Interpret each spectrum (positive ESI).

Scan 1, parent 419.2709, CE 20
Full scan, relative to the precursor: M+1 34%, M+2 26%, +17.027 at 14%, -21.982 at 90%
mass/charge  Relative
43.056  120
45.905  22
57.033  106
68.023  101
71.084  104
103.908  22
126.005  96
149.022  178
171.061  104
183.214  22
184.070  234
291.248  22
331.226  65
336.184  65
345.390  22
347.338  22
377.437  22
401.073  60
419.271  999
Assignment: Fragments with one fitting formula: 71.084 C5H11+, 57.033 C3H5O+, 43.056 C3H7+. Eluted at 14.1 min.

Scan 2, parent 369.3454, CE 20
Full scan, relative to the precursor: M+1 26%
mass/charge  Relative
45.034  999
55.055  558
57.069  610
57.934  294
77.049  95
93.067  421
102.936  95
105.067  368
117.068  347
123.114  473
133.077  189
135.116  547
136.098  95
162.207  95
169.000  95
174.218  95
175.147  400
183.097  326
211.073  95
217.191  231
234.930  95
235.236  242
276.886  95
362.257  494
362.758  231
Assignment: Tentative composition C27H45+. A better scan would help confirm this. Some main peaks are unassigned, so the spectrum may be mixed. Eluted at 14.1 min.

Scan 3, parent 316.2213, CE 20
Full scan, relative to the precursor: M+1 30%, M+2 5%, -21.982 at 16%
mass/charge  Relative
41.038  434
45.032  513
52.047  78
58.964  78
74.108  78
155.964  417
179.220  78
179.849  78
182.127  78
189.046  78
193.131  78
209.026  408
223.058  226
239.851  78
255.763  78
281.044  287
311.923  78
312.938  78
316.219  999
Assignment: Fragments with one fitting formula: 45.032 C2H5O+, 41.038 C3H5+. Eluted at 14.1 min.

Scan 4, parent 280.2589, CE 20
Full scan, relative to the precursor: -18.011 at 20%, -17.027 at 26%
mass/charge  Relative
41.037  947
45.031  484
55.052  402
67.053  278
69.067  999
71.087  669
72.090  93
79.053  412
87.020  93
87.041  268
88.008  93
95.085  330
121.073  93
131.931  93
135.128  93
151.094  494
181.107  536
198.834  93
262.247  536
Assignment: Tentative composition C18H34NO+. A better scan would help confirm this. Eluted at 14.1 min.

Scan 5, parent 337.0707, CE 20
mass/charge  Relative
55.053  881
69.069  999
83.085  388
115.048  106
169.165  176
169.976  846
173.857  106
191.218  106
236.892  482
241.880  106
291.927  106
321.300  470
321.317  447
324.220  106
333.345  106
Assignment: Tentative composition C16H17O6S+. Another ion of the same compound would help confirm this. Some main peaks are unassigned, so the spectrum may be mixed. The spectrum may be mixed. Eluted at 14.1 min.

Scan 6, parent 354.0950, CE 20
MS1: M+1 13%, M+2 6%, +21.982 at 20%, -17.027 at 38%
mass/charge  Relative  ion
43.052  302  C3H7+
45.033  160  C2H5O+
55.054  61  C4H7+
56.964  141
57.070  184  C4H9+
61.978  42
75.075  42
79.096  42
105.070  122  C8H9+
115.053  259  C9H7+
116.060  184
117.068  259  C9H9+
117.993  42
143.046  122
161.055  193
171.041  519
184.071  151
184.100  42
189.052  749  C11H9O3+
189.109  189
203.103  151
245.204  42
252.041  42
256.134  189  C16H18NO2+
262.248  212
264.265  113
269.006  118
274.139  999  C16H20NO3+
275.142  104
276.152  155
306.718  47
310.315  231
Assignment: C16H20NO6S+; most likely C16H19NO6S as [M+H]+. No structure assigned. A better scan would help confirm this. Eluted at 14.1 min.

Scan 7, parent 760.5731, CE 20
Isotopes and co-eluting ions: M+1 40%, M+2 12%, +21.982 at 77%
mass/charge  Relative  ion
57.076  15
86.095  26
124.998  67  C2H6O4P+
126.004  14
184.071  999  C5H15NO4P+
184.094  10
185.073  31
185.096  15
186.074  23
758.561  168
758.609  24
760.572  197  precursor
Assignment: C42H83NO8P+; most likely C42H82NO8P as [M+H]+. No structure assigned. Likely class: Glycerophospholipids. A better scan would help confirm this. Eluted at 14.1 min.

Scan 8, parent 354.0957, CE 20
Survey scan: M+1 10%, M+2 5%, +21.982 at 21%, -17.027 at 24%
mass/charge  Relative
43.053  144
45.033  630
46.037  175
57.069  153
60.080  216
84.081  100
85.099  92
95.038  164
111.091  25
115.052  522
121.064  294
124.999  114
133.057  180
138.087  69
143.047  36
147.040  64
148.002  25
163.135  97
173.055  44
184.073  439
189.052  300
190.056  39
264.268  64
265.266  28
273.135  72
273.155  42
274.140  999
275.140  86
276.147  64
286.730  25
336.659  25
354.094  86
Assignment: Precursor loses SO3 to 274.140. Fragments with one fitting formula: 84.081 C5H10N+, 60.080 C3H10N+, 57.069 C4H9+, 45.033 C2H5O+, 43.053 C3H7+. Eluted at 14.1 min.

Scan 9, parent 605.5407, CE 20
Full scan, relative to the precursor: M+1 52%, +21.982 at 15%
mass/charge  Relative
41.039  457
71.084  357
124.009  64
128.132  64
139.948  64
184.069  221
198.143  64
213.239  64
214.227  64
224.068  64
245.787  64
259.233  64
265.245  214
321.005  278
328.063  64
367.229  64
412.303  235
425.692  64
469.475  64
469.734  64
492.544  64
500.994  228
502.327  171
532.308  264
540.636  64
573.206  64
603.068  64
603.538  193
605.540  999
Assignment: Tentative composition C39H73O4+. A better scan would help confirm this. Eluted at 14.1 min.

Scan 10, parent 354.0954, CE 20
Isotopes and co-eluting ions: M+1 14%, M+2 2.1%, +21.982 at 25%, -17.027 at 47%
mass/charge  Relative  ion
45.033  368  C2H5O+
57.072  212
73.026  119
85.010  33
102.936  33
115.052  368  C9H7+
115.102  33
123.043  193  C7H7O2+
129.068  163  C10H9+
135.836  33
143.048  111  C10H7O+
143.893  33
144.033  33
165.092  119
171.042  123  C11H7O2+
175.098  33
184.071  108
189.050  234
194.882  33
274.140  999  C16H20NO3+
275.144  245
276.159  78
299.103  33
300.742  33
305.910  33
321.718  33
354.098  260  precursor
Assignment: C16H20NO6S+; most likely C16H19NO6S as [M+H]+. No structure assigned. A better scan would help confirm this. Eluted at 14.1 min.

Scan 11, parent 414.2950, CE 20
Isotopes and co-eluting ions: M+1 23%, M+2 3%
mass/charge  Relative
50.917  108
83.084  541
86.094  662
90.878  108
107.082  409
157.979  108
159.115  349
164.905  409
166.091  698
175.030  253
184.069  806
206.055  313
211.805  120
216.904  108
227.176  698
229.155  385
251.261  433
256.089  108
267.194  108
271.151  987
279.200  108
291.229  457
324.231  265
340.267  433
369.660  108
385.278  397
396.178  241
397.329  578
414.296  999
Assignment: Tentative composition C26H40NO3+. Another ion of the same compound would help confirm this. Some main peaks are unassigned, so the spectrum may be mixed. Eluted at 14.1 min.

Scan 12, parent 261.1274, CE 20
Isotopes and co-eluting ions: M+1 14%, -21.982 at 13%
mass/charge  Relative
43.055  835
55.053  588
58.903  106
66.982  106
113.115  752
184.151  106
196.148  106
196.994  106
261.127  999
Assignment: Fragments with one fitting formula: 55.053 C4H7+, 43.055 C3H7+. Eluted at 14.1 min.

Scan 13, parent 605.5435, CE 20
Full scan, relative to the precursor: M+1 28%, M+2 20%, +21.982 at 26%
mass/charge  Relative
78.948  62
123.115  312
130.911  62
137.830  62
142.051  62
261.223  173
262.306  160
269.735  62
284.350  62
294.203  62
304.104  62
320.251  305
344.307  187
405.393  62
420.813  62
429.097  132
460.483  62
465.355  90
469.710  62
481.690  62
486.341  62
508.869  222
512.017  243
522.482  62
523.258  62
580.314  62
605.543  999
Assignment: Composition C39H73O4+; not identified further. A better scan would help confirm this. Eluted at 14.1 min.

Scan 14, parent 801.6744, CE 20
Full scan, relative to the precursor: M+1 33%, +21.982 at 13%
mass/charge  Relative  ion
41.930  18
60.083  18
77.998  18
86.962  18
119.894  18
124.998  136
157.815  18
184.070  999  C5H15NO4P+
185.073  103
185.862  18
186.071  67
195.001  276
256.021  59
262.075  18
270.973  45
290.918  18
297.859  18
346.981  18
349.309  18
372.349  18
373.223  18
378.137  79
384.015  51
478.325  75  C24H49NO6P+
511.874  63
599.556  73
619.564  36
621.475  67
632.569  43  C37H79NO4P+
636.010  43
745.491  39
780.506  36
790.569  55
799.548  105
799.655  270
801.673  357  precursor
Assignment: C46H94N2O6P+; most likely C46H93N2O6P as [M+H]+. No structure assigned. Likely class: Sphingolipids. Eluted at 14.1 min.

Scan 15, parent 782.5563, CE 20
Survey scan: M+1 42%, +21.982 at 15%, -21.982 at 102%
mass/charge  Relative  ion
57.069  21
86.093  19
104.104  12
124.998  17
146.971  23
146.981  44
166.059  13
180.983  16
184.070  999  C5H15NO4P+
185.074  18
374.216  19
466.236  11
575.489  12
577.518  13
578.517  11
593.546  12
597.477  54  C32H70O7P+
599.490  18
653.593  15
690.736  17
722.530  17
723.484  24
724.477  17
751.556  15
758.552  14
780.470  13
780.539  76
782.555  334
Assignment: Tentative composition C44H81NO8P+. Likely class: Glycerophospholipids. Eluted at 14.1 min.

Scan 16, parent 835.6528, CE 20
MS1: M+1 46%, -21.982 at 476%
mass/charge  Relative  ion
53.039  328  C4H5+
146.978  251
172.032  230
184.070  797
226.947  510
327.287  133
341.302  573
384.928  349
398.697  182
465.231  238
490.237  105
573.478  168
599.507  119
628.591  98
629.542  133
630.543  245
630.622  161
649.506  245
650.578  342
651.526  377
652.516  293
652.589  999
653.598  866
654.602  307
661.222  203
762.558  147
767.803  91
768.678  259
773.487  182
784.766  210
807.561  251
823.665  119
832.580  196
833.634  314
833.748  98
835.662  587  precursor
Assignment: Tentatively the lipid SM 42:2;O2 (C47H93N2O6P, [M+Na]+). Another ion of the same compound would help confirm this. Eluted at 14.1 min.

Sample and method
Organism or sample type: Homo sapiens
Instrument: Bruker TIMS tof MS
This injection: material: urine; extract: untreated raw urine; chromatography: Reversed phase; Bruker Intensity Solo 1.8 C18-2 (2.1 × 100 mm 1.8 μm 90 Å); sample source: Urine
Data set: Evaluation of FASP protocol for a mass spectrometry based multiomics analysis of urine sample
